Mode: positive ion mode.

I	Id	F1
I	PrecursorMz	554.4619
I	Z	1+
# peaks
- [81.0705, 0.204] (C6H9+)
- [83.0861, 0.239] (C6H11+)
- [85.1017, 1.000] (C6H13+)
- [89.0602, 0.997]
- [91.0584, 0.240]
- [95.0859, 0.203] (C7H11+)
- [97.1016, 0.323] (C7H13+)
- [103.0758, 0.168] (C5H11O2+)
- [109.1013, 0.214] (C8H13+)
- [111.1171, 0.294] (C8H15+)
- [123.1170, 0.147] (C9H15+)
- [133.0860, 0.629]
- [177.1121, 0.173]
- [223.0635, 0.312]
- [225.0430, 0.240]
- [285.0092, 0.266]
- [299.0609, 0.232]
- [355.0695, 0.509]
Assignment: C29H64NO8+; most likely C29H60O8 as [M+NH4]+. No structure assigned. A better scan would help confirm this. RT = 11.2 min.
Ranked candidates for C29H60O8 [M+NH4]+: CCCCCCCCOCC(C)OCC(C)OCC(C)OCC(C)OCC(C)OCC(C)OCC(C)O (in silico): 11%; other: 89%

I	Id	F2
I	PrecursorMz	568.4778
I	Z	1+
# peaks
- [83.0861, 0.146] (C6H11+)
- [85.1018, 1.000] (C6H13+)
- [87.0447, 0.123] (C4H7O2+)
- [89.0602, 0.864]
- [95.0861, 0.113] (C7H11+)
- [97.1016, 0.215] (C7H13+)
- [99.1174, 0.140] (C7H15+)
- [103.0758, 0.226] (C5H11O2+)
- [109.1015, 0.075] (C8H13+)
- [111.1172, 0.314] (C8H15+)
- [113.1328, 0.089] (C8H17+)
- [125.1326, 0.132] (C9H17+)
- [131.1067, 0.131] (C7H15O2+)
- [133.0860, 0.390]
- [147.1018, 0.137] (C7H15O3+)
- [177.1124, 0.103]
- [191.1278, 0.120] (C9H19O4+)
- [551.4541, 0.076] (C30H63O8+ (loss of NH3))
Assignment: [M+NH4]+ of C30H62O8; a weak lead is CCCCCCCCCCCCCCCCOCCOCCOCCOCCOCCOCCOCCO or something close to it. RT = 11.4 min

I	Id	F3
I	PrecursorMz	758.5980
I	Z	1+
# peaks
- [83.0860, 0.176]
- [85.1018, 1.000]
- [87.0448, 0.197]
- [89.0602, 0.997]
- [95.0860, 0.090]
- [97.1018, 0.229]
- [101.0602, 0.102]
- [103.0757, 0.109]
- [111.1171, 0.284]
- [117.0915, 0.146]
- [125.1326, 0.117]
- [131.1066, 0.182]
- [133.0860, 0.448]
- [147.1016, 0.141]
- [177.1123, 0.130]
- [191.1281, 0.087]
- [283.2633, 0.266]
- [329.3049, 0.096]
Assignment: Low-mass fragments fit 147.1016 C7H15O3+, 131.1066 C7H15O2+, 125.1326 C9H17+, 117.0915 C6H13O2+, 111.1171 C8H15+, 103.0757 C5H11O2+, 101.0602 C5H9O2+, 97.1018 C7H13+, 95.0860 C7H11+, 89.0602 C4H9O2+, 85.1018 C6H13+, 83.0860 C6H11+. Often a marker: 89.0602 (polyethylene glycol unit); isomers are possible. No formula scored well. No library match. RT = 11.4 min

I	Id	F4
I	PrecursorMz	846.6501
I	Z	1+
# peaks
- [83.0861, 0.139] (C6H11+)
- [85.1017, 0.997] (C6H13+)
- [87.0445, 0.253] (C4H7O2+)
- [89.0602, 1.000] (C4H9O2+)
- [97.1016, 0.186] (C7H13+)
- [99.1174, 0.063] (C7H15+)
- [101.0602, 0.083] (C5H9O2+)
- [103.0761, 0.083] (C5H11O2+)
- [111.1168, 0.135] (C8H15+)
- [113.1326, 0.087] (C8H17+)
- [117.0912, 0.264] (C6H13O2+)
- [125.1329, 0.092] (C9H17+)
- [131.1069, 0.142] (C7H15O2+)
- [133.0859, 0.600]
- [147.1018, 0.134] (C7H15O3+)
- [161.1175, 0.063] (C8H17O3+)
- [177.1119, 0.149] (C8H17O4+)
- [315.2897, 0.072] (C19H39O3+)
Assignment: C43H92NO14+; most likely C43H88O14 as [M+NH4]+. No structure assigned. RT = 11.2 min

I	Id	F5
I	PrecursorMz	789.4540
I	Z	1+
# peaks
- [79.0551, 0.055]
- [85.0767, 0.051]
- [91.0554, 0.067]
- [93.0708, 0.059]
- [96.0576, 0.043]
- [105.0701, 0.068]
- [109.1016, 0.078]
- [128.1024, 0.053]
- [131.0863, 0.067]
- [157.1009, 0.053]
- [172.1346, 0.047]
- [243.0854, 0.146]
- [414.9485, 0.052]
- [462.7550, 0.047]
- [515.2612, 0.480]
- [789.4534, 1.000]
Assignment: Low-mass fragments fit 131.0863 C10H11+, 109.1016 C8H13+, 105.0701 C8H9+. No formula scored well. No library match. RT = 11.4 min

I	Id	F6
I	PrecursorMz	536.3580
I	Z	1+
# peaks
- [107.0858, 0.026]
- [121.1013, 0.049]
- [153.0559, 0.034]
- [153.0909, 0.926] (C9H13O2+)
- [181.0493, 0.054] (C9H9O4+)
- [191.1066, 0.026]
- [191.1430, 0.020]
- [209.1174, 0.606] (C12H17O3+)
- [209.1531, 0.572] (C13H21O2+)
- [219.1014, 0.021]
- [237.1119, 1.000] (C13H17O4+)
- [255.1224, 0.194] (C13H19O5+)
- [293.1743, 0.287]
- [311.1849, 0.267]
- [501.3205, 0.261]
Assignment: C30H50NO7+; most likely C30H46O7 as [M+NH4]+. No structure assigned. RT = 11.0 min

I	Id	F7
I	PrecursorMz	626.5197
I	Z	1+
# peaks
- [83.0861, 0.196] (C6H11+)
- [85.1018, 1.000] (C6H13+)
- [87.0446, 0.097] (C4H7O2+)
- [89.0603, 0.586]
- [97.1017, 0.196] (C7H13+)
- [99.1173, 0.097] (C7H15+)
- [101.0600, 0.073] (C5H9O2+)
- [103.0758, 0.138] (C5H11O2+)
- [111.1171, 0.270] (C8H15+)
- [113.1326, 0.081] (C8H17+)
- [117.0913, 0.072] (C6H13O2+)
- [125.1326, 0.137] (C9H17+)
- [131.1068, 0.213] (C7H15O2+)
- [133.0859, 0.152]
- [147.1016, 0.117] (C7H15O3+)
- [283.2634, 0.076] (C18H35O2+)
- [315.2890, 0.067]
- [329.3043, 0.121]
Assignment: [M+NH4]+ of C33H68O9; a weak lead is CCCCCCCCCCCCOCC(C)OCC(C)OCC(C)OCC(C)OCC(C)OCCOCCOCCO or something close to it. RT = 11.4 min.
Ranked candidates for C33H68O9 [M+NH4]+: CCCCCCCCCCCCOCC(C)OCC(C)OCC(C)OCC(C)OCC(C)OCCOCCOCCO: 27%; other: 73%

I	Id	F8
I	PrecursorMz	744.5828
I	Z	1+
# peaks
- [83.0862, 0.112] (C6H11+)
- [85.1018, 0.918] (C6H13+)
- [87.0446, 0.197] (C4H7O2+)
- [89.0603, 1.000] (C4H9O2+)
- [95.0860, 0.069] (C7H11+)
- [97.1014, 0.202] (C7H13+)
- [99.1171, 0.090] (C7H15+)
- [103.0759, 0.068] (C5H11O2+)
- [111.1171, 0.237] (C8H15+)
- [117.0912, 0.198] (C6H13O2+)
- [125.1325, 0.097] (C9H17+)
- [131.1067, 0.199] (C7H15O2+)
- [133.0860, 0.504]
- [147.1017, 0.081] (C7H15O3+)
- [161.1174, 0.070] (C8H17O3+)
- [177.1121, 0.170] (C8H17O4+)
- [271.2640, 0.060] (C17H35O2+)
- [315.2900, 0.098] (C19H39O3+)
Assignment: [M+NH4]+ of C38H78O12; a weak lead is CCCCCCCCCCCCCCCCOCCOCCOCCOCCOCCOCCOCCOCCOCCOCCOCCO or something close to it. RT = 11.1 min

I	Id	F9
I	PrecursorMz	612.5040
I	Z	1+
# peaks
- [83.0861, 0.144] (C6H11+)
- [85.1017, 1.000] (C6H13+)
- [87.0445, 0.114] (C4H7O2+)
- [89.0602, 0.696]
- [97.1016, 0.212] (C7H13+)
- [99.1172, 0.100] (C7H15+)
- [103.0757, 0.111] (C5H11O2+)
- [111.1171, 0.252] (C8H15+)
- [113.1328, 0.085] (C8H17+)
- [117.0913, 0.100] (C6H13O2+)
- [125.1325, 0.111] (C9H17+)
- [131.1068, 0.173] (C7H15O2+)
- [133.0860, 0.355]
- [147.1013, 0.112] (C7H15O3+)
- [177.1120, 0.073]
- [191.1278, 0.070] (C9H19O4+)
- [271.2631, 0.075] (C17H35O2+)
- [315.2892, 0.128] (C19H39O3+)
Assignment: C32H70NO9+; most likely C32H66O9 as [M+NH4]+. No structure assigned. RT = 11.2 min.
Ranked candidates for C32H66O9 [M+NH4]+: CCCCCCCCCCCCCOCCOCCOCCOCCOCCOCCOCCOCCOC(C)C: 20%; CCCCCCCCCCCCCOCC(C)OCC(C)OCC(C)OCCOCCOCCOCCOCCO: 18%; other: 62%

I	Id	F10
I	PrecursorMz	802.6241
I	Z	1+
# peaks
- [83.0859, 0.132] (C6H11+)
- [85.1017, 1.000] (C6H13+)
- [87.0446, 0.169] (C4H7O2+)
- [87.0810, 0.084] (C5H11O+)
- [89.0602, 0.889] (C4H9O2+)
- [97.1015, 0.180] (C7H13+)
- [99.1173, 0.092] (C7H15+)
- [103.0757, 0.095] (C5H11O2+)
- [111.1172, 0.229] (C8H15+)
- [113.1328, 0.092] (C8H17+)
- [117.0912, 0.199] (C6H13O2+)
- [125.1327, 0.076] (C9H17+)
- [131.1065, 0.151] (C7H15O2+)
- [133.0859, 0.480]
- [147.1016, 0.094] (C7H15O3+)
- [177.1128, 0.144] (C8H17O4+)
- [191.1286, 0.057] (C9H19O4+)
- [315.2890, 0.118]
Assignment: [M+NH4]+ of C41H84O13; a weak lead is CCCCCCCCCCCCCCCCCOCCOCCOCCOCCOCCOCCOCCOCCOCCOCCOCCOCCO or something close to it. Class: Organooxygen compounds. RT = 11.3 min

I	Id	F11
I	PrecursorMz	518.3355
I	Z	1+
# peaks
- [81.0705, 0.086] (C6H9+)
- [83.0861, 0.062] (C6H11+)
- [85.1017, 0.143] (C6H13+)
- [89.0602, 1.000] (C4H9O2+)
- [93.0704, 0.067] (C7H9+)
- [95.0859, 0.102] (C7H11+)
- [97.1017, 0.058] (C7H13+)
- [109.1015, 0.103] (C8H13+)
- [117.0916, 0.041] (C6H13O2+)
- [123.1171, 0.063] (C9H15+)
- [133.0860, 0.658]
- [137.1322, 0.043] (C10H17+)
- [151.0965, 0.045] (C6H15O4+)
- [177.1121, 0.121] (C8H17O4+)
- [239.1488, 0.319] (C10H23O6+)
- [271.2638, 0.096] (C17H35O2+)
- [315.2882, 0.042]
- [421.3521, 0.979]
Assignment: [M+NH4]+ of C23H48O9S; a weak lead is CCCCCCCCCCCCCOCCOCCOCCOCCOCCOS(=O)(=O)O or something close to it. Class: Organic sulfuric acids and derivatives. RT = 11.6 min.
Ranked candidates for C23H48O9S [M+NH4]+: CCCCCCCCCCCCCOCCOCCOCCOCCOCCOS(=O)(=O)O: 69%; other: 31%

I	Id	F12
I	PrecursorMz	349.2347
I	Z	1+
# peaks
- [81.0704, 0.192] (C6H9+)
- [83.0861, 0.058] (C6H11+)
- [93.0703, 0.064] (C7H9+)
- [95.0860, 0.207] (C7H11+)
- [97.1016, 0.057] (C7H13+)
- [105.0702, 0.041] (C8H9+)
- [107.0859, 0.082] (C8H11+)
- [109.1015, 0.142] (C8H13+)
- [119.0857, 0.057] (C9H11+)
- [121.1014, 0.087]
- [123.1170, 0.090] (C9H15+)
- [133.1012, 0.054]
- [135.1167, 0.067] (C10H15+)
- [147.1169, 0.040] (C11H15+)
- [149.1324, 0.044] (C11H17+)
- [233.1533, 0.205]
- [331.2634, 0.115]
- [349.2350, 1.000] (precursor)
Assignment: Best ion formula, uncertain: C19H34NaO4+. A better scan would help confirm this. RT = 10.7 min

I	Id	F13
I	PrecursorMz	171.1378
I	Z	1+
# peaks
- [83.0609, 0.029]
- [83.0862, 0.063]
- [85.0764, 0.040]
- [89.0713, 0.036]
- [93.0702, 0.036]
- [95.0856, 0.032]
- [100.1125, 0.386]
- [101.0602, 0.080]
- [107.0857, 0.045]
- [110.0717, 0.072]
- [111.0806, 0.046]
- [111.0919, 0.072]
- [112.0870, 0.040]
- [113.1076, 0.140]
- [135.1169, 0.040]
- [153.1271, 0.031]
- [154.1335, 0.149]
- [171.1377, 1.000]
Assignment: C10H19O2+; most likely C10H18O2 as [M+H]+. No structure assigned. RT = 11.1 min

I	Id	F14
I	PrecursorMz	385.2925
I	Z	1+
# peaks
- [81.0705, 0.377] (C6H9+)
- [83.0861, 0.207] (C6H11+)
- [93.0703, 0.155] (C7H9+)
- [95.0860, 0.499] (C7H11+)
- [97.1016, 0.191] (C7H13+)
- [107.0859, 0.195] (C8H11+)
- [109.1015, 0.311] (C8H13+)
- [121.1014, 0.224]
- [123.1170, 0.247] (C9H15+)
- [135.1169, 0.193] (C10H15+)
- [137.1323, 0.123] (C10H17+)
- [307.2629, 0.125] (C20H35O2+ (loss of H7NaO3))
- [321.2426, 0.193]
- [335.2583, 0.185]
- [335.2961, 0.142]
- [349.3087, 0.144]
- [353.2687, 0.122]
- [385.2926, 1.000] (precursor)
Assignment: [M+Na]+ of C20H42O5; a weak lead is 3,6,9,12-Tetraoxatetracosan-1-ol, CCCCCCCCCCCCOCCOCCOCCOCCO or something close to it. This ion alone may not settle the call. RT = 10.9 min

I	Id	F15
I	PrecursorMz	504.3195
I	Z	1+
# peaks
- [81.0705, 0.056] (C6H9+)
- [83.0861, 0.042] (C6H11+)
- [85.1017, 0.170] (C6H13+)
- [89.0603, 1.000] (C4H9O2+)
- [95.0860, 0.066] (C7H11+)
- [97.1017, 0.064] (C7H13+)
- [107.0858, 0.034]
- [109.1015, 0.049] (C8H13+)
- [111.1171, 0.035]
- [133.0860, 0.587]
- [135.1171, 0.037]
- [151.0966, 0.047] (C6H15O4+)
- [177.1122, 0.113] (C8H17O4+)
- [195.1225, 0.037]
- [239.1487, 0.260] (C10H23O6+)
- [257.2474, 0.085] (C16H33O2+)
- [301.2740, 0.047] (C18H37O3+)
- [407.3367, 0.994] (C22H47O6+ (loss of H3NO3S))
Assignment: Likely C12-alkyl-5-ethoxy-sulfate, CCCCCCCCCCCCOCCOCCOCCOCCOCCOS(=O)(=O)O or a close isomer (C22H46O9S, [M+NH4]+). Class: Organic sulfuric acids and derivatives. RT = 10.6 min.
Ranked candidates for C22H46O9S [M+NH4]+: C12-alkyl-5-ethoxy-sulfate, CCCCCCCCCCCCOCCOCCOCCOCCOCCOS(=O)(=O)O: 73%; other: 27%

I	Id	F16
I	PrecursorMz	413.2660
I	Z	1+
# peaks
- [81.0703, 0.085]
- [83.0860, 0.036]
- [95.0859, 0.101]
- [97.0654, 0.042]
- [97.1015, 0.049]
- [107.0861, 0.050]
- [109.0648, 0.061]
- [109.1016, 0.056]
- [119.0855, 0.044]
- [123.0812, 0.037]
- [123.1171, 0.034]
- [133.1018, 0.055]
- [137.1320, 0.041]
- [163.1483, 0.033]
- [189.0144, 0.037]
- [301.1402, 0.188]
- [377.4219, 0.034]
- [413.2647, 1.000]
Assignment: Low-mass fragments fit 163.1483 C12H19+, 123.1171 C9H15+, 123.0812 C8H11O+, 119.0855 C9H11+, 109.1016 C8H13+, 109.0648 C7H9O+, 107.0861 C8H11+, 97.1015 C7H13+, 97.0654 C6H9O+, 95.0859 C7H11+, 83.0860 C6H11+, 81.0703 C6H9+. No formula scored well. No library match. RT = 11.8 min

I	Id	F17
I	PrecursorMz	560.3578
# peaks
- [81.0705, 0.160] (C6H9+)
- [93.0701, 0.099] (C7H9+)
- [95.0860, 0.248] (C7H11+)
- [97.0654, 0.131] (C6H9O+)
- [104.1076, 0.144] (C5H14NO+)
- [107.0860, 0.110] (C8H11+)
- [109.1016, 0.174] (C8H13+)
- [121.1013, 0.118]
- [123.0808, 0.090] (C8H11O+)
- [135.1174, 0.103] (C10H15+)
- [209.1172, 0.792] (C12H17O3+)
- [237.1121, 1.000] (C13H17O4+)
- [263.1634, 0.119]
- [291.1589, 0.541] (C17H23O4+)
- [293.1740, 0.226]
- [461.2536, 0.179] (C26H37O7+ (loss of C6H13N))
- [515.3003, 0.438] (C30H43O7+ (loss of C2H7N))
- [517.3144, 0.231]
Assignment: Best ion formula, uncertain: C32H50NO7+. RT = 11.1 min

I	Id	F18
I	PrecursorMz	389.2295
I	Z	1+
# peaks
- [81.0704, 0.072] (C6H9+)
- [83.0861, 0.049] (C6H11+)
- [93.0704, 0.031]
- [95.0860, 0.093] (C7H11+)
- [97.1017, 0.029]
- [99.0809, 0.246] (C6H11O+)
- [107.0859, 0.047] (C8H11+)
- [109.1015, 0.072] (C8H13+)
- [119.0858, 0.036]
- [121.1013, 0.044]
- [123.1171, 0.034]
- [133.1011, 0.028]
- [135.1168, 0.033]
- [277.1045, 0.028]
- [304.2350, 0.028]
- [322.2458, 0.028]
- [333.1671, 1.000] (C17H26NaO5+ (loss of C4H8))
- [389.2274, 0.194] (precursor)
Assignment: C21H34NaO5+; most likely C21H34O5 as [M+Na]+. No structure assigned. RT = 10.7 min

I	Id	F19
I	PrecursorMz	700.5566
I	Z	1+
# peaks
- [81.0706, 0.080] (C6H9+)
- [83.0862, 0.134] (C6H11+)
- [85.1017, 0.927] (C6H13+)
- [87.0446, 0.152] (C4H7O2+)
- [89.0603, 1.000] (C4H9O2+)
- [95.0859, 0.080] (C7H11+)
- [97.1017, 0.175] (C7H13+)
- [99.1172, 0.081] (C7H15+)
- [101.0598, 0.067] (C5H9O2+)
- [103.0758, 0.160] (C5H11O2+)
- [109.1018, 0.076] (C8H13+)
- [111.1173, 0.245] (C8H15+)
- [117.0913, 0.122] (C6H13O2+)
- [125.1327, 0.066] (C9H17+)
- [131.1071, 0.144] (C7H15O2+)
- [133.0860, 0.538]
- [147.1016, 0.091] (C7H15O3+)
- [177.1125, 0.119] (C8H17O4+)
Assignment: Best ion formula, uncertain: C36H78NO11+. The call may need more than this one scan. RT = 11.3 min.
Ranked candidates for C36H74O11 [M+NH4]+: CCCCCCCCCCCCCCCCOCCOCCOCCOCCOCCOCCOCCOCCOCCOCCO: 32%; other: 68%

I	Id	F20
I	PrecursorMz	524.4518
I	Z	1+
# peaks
- [81.0706, 0.052] (C6H9+)
- [83.0861, 0.136] (C6H11+)
- [85.1017, 0.824] (C6H13+)
- [87.0448, 0.062] (C4H7O2+)
- [89.0602, 0.519]
- [95.0860, 0.052] (C7H11+)
- [97.1017, 0.187] (C7H13+)
- [99.1171, 0.091] (C7H15+)
- [103.0758, 0.199] (C5H11O2+)
- [111.1171, 0.243] (C8H15+)
- [125.1325, 0.114] (C9H17+)
- [131.1068, 0.052] (C7H15O2+)
- [133.0860, 0.337]
- [147.1016, 0.133] (C7H15O3+)
- [191.1279, 0.070] (C9H19O4+)
- [239.1487, 0.135] (C10H23O6+)
- [399.3079, 1.000]
- [507.4240, 0.089]
Assignment: C28H62NO7+; most likely C28H58O7 as [M+NH4]+. No structure assigned. RT = 11.4 min.
Ranked candidates for C28H58O7 [M+NH4]+: CCCCCCCCCCCCCCCCOCCOCCOCCOCCOCCOCCO: 11%; CCCCCCCCCCCCCCCOCC(C)OCCOCCOCCOCCOCCO (in silico): 3%; other: 86%

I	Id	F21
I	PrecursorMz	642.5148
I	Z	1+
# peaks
- [81.0706, 0.077] (C6H9+)
- [83.0861, 0.152] (C6H11+)
- [85.1018, 0.975] (C6H13+)
- [87.0445, 0.210] (C4H7O2+)
- [89.0602, 1.000] (C4H9O2+)
- [97.1017, 0.205] (C7H13+)
- [99.1172, 0.106] (C7H15+)
- [103.0757, 0.074] (C5H11O2+)
- [109.1015, 0.070] (C8H13+)
- [111.1172, 0.227] (C8H15+)
- [113.1328, 0.087] (C8H17+)
- [117.0914, 0.157] (C6H13O2+)
- [125.1325, 0.102] (C9H17+)
- [131.1068, 0.139] (C7H15O2+)
- [133.0859, 0.537]
- [147.1017, 0.080] (C7H15O3+)
- [177.1122, 0.171] (C8H17O4+)
- [315.2893, 0.085] (C19H39O3+)
Assignment: Best ion formula, uncertain: C33H72NO10+. The call may need more than this one scan. RT = 11.1 min.
Ranked candidates for C33H68O10 [M+NH4]+: CCCCCCCCCCCCCCCOCCOCCOCCOCCOCCOCCOCCOCCOCCO: 29%; other: 71%

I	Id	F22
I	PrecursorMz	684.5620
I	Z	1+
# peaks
- [81.0704, 0.142] (C6H9+)
- [83.0862, 0.186] (C6H11+)
- [85.1017, 1.000] (C6H13+)
- [89.0601, 0.658]
- [95.0859, 0.145] (C7H11+)
- [97.1016, 0.205] (C7H13+)
- [99.1174, 0.143] (C7H15+)
- [101.0602, 0.143] (C5H9O2+)
- [103.0759, 0.208] (C5H11O2+)
- [109.1016, 0.114] (C8H13+)
- [111.1171, 0.346] (C8H15+)
- [117.0912, 0.114] (C6H13O2+)
- [125.1327, 0.234] (C9H17+)
- [131.1068, 0.147] (C7H15O2+)
- [133.0861, 0.196]
- [133.1015, 0.111]
- [147.1016, 0.160] (C7H15O3+)
- [329.3041, 0.104]
Assignment: C36H78NO10+; most likely C36H74O10 as [M+NH4]+. No structure assigned. RT = 11.7 min.
Ranked candidates for C36H74O10 [M+NH4]+: CCCCCCCCCCCCOCC(C)OCC(C)OCC(C)OCC(C)OCC(C)OCC(C)OCCOCCOCCO: 27%; other: 73%

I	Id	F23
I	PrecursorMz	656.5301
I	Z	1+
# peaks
- [83.0862, 0.188] (C6H11+)
- [85.1018, 1.000] (C6H13+)
- [87.0445, 0.151] (C4H7O2+)
- [87.0809, 0.079] (C5H11O+)
- [89.0603, 0.992]
- [95.0860, 0.097] (C7H11+)
- [97.1017, 0.234] (C7H13+)
- [99.1172, 0.103] (C7H15+)
- [101.0601, 0.076] (C5H9O2+)
- [103.0758, 0.146] (C5H11O2+)
- [109.1013, 0.084] (C8H13+)
- [111.1171, 0.323] (C8H15+)
- [117.0912, 0.102] (C6H13O2+)
- [125.1326, 0.122] (C9H17+)
- [131.1065, 0.153] (C7H15O2+)
- [133.0860, 0.542]
- [147.1017, 0.126] (C7H15O3+)
- [177.1123, 0.132]
Assignment: C34H74NO10+; most likely C34H70O10 as [M+NH4]+. No structure assigned. RT = 11.3 min

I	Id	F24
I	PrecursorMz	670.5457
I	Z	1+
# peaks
- [83.0861, 0.144] (C6H11+)
- [85.1017, 1.000] (C6H13+)
- [87.0447, 0.100] (C4H7O2+)
- [87.0809, 0.076] (C5H11O+)
- [89.0602, 0.685]
- [97.1016, 0.167] (C7H13+)
- [99.1173, 0.106] (C7H15+)
- [103.0758, 0.154] (C5H11O2+)
- [111.1172, 0.235] (C8H15+)
- [113.1329, 0.066] (C8H17+)
- [117.0912, 0.104] (C6H13O2+)
- [125.1328, 0.126] (C9H17+)
- [131.1068, 0.212] (C7H15O2+)
- [133.0861, 0.269]
- [147.1015, 0.121] (C7H15O3+)
- [191.1272, 0.071]
- [283.2628, 0.341] (C18H35O2+)
- [315.2885, 0.097]
Assignment: [M+NH4]+ of C35H72O10; a weak lead is CCCCCCCCCCCCOCC(C)OCC(C)OCC(C)OCC(C)OCC(C)OCCOCCOCCOCCO or something close to it. Class: Organooxygen compounds. RT = 11.4 min

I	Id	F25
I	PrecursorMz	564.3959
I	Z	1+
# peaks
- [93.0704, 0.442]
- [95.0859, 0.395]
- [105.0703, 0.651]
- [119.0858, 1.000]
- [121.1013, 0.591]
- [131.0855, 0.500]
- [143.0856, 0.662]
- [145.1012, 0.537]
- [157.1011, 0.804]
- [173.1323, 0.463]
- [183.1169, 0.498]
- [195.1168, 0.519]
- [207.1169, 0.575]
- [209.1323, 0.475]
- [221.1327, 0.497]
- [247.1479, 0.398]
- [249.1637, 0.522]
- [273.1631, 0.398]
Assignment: Low-mass fragments fit 157.1011 C12H13+, 145.1012 C11H13+, 143.0856 C11H11+, 131.0855 C10H11+, 119.0858 C9H11+, 105.0703 C8H9+, 95.0859 C7H11+, 93.0704 C7H9+. No formula scored well. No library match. RT = 11.6 min

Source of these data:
Source given for the study: environmental samples
Acquired on: Q Exactive
This injection: treatment: xenobiotic mix spike; storage ph: 2; dose: 1 ng; material: seawater extracted on PPL resin; setting: coastal seawater pier; time: 20 h
Project: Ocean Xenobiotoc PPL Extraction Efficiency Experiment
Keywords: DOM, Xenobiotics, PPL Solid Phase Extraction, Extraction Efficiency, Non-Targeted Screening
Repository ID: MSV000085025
